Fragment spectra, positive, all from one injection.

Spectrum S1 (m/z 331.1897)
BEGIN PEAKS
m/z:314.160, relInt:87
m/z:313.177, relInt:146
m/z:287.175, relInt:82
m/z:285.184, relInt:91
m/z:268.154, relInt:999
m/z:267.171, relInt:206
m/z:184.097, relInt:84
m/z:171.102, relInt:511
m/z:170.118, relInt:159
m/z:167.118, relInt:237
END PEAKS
Fragments with one fitting formula: 171.102 C9H15O3+, 170.118 C9H16NO2+, 167.118 C9H15N2O+. Candidate ion formulas, none certain: C14H28N4O3P+ 0.19. Retention 4.5 min.

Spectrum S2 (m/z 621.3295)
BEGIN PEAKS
m/z:361.176, relInt:594, ann:C19H25N2O5+
m/z:261.160, relInt:300, ann:C15H21N2O2+
m/z:248.092, relInt:127, ann:C13H14NO4+
m/z:202.086, relInt:358, ann:C12H12NO2+
m/z:180.102, relInt:186, ann:C10H14NO2+
m/z:152.107, relInt:999, ann:C9H14NO+
m/z:136.076, relInt:122, ann:C8H10NO+
m/z:120.081, relInt:202, ann:C8H10N+
m/z:98.061, relInt:79, ann:C5H8NO+
m/z:86.097, relInt:297, ann:C5H12N+
END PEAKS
Tentative composition C34H45N4O7+. The call may need more than this one scan. Confidence 0.60. Retention 4.4 min.

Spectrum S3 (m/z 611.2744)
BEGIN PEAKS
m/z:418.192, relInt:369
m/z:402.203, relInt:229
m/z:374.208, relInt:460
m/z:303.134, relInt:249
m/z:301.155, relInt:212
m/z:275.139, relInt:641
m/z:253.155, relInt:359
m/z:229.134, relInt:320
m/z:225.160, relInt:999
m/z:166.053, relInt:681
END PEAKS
Unassigned. Retention 4.5 min.

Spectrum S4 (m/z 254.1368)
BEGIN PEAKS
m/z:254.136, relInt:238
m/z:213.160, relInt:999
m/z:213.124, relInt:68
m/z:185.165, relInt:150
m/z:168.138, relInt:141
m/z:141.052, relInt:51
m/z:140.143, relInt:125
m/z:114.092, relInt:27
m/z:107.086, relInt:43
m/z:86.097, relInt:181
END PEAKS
Tentative composition C11H21NNaO4+. Much of the strong signal is not assigned to this ion. Retention 4.4 min.

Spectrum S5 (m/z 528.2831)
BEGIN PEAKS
m/z:528.283, relInt:348, ann:C27H38N5O6+ (precursor)
m/z:369.192, relInt:389, ann:C20H25N4O3+
m/z:342.182, relInt:196, ann:C19H24N3O3+
m/z:335.208, relInt:999, ann:C17H27N4O3+
m/z:227.176, relInt:520, ann:C12H23N2O2+
m/z:176.118, relInt:484, ann:C10H14N3+
m/z:173.060, relInt:501, ann:C11H9O2+
m/z:149.107, relInt:179, ann:C9H13N2+
m/z:117.070, relInt:208, ann:C9H9+
m/z:86.097, relInt:281, ann:C5H12N+
END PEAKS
C27H38N5O6+; most likely C27H37N5O6 as [M+H]+. No structure assigned. Confidence 0.81. Retention 4.5 min.

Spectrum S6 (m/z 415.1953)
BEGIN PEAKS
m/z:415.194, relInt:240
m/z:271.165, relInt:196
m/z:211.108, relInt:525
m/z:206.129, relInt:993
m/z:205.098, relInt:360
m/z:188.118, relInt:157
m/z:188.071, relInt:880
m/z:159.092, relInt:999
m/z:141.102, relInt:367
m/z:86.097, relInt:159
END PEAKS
Fragments with one fitting formula: 159.092 C10H11N2+, 141.102 C7H13N2O+, 86.097 C5H12N+. Possible markers: 159.092 (tryptophan immonium), 86.097 (leucine or isoleucine immonium). Candidate ion formulas, none certain: C19H28N4NaO5+ 0.18. Retention 4.4 min.

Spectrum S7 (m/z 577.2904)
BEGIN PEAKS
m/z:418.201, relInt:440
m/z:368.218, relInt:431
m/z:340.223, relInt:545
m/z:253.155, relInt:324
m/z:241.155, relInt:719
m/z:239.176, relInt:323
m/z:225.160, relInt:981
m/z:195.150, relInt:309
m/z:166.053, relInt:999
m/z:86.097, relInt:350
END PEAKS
Fragments with one fitting formula: 86.097 C5H12N+. Possible markers: 86.097 (leucine or isoleucine immonium). Retention 4.4 min.

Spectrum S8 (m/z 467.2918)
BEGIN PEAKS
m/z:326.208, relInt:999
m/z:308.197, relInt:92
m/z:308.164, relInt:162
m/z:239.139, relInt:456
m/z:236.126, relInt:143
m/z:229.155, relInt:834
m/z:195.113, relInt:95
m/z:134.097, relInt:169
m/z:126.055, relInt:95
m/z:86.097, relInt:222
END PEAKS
Fragments with one fitting formula: 134.097 C9H12N+, 126.055 C6H8NO2+, 86.097 C5H12N+. Possible markers: 86.097 (leucine or isoleucine immonium). Retention 4.5 min.

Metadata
Sample origin: Alteromonas
Acquired on: Q Exactive
Sample metadata: genotype: wild type; medium: iron-free medium; extract: PPL SPE, not acidified
Project: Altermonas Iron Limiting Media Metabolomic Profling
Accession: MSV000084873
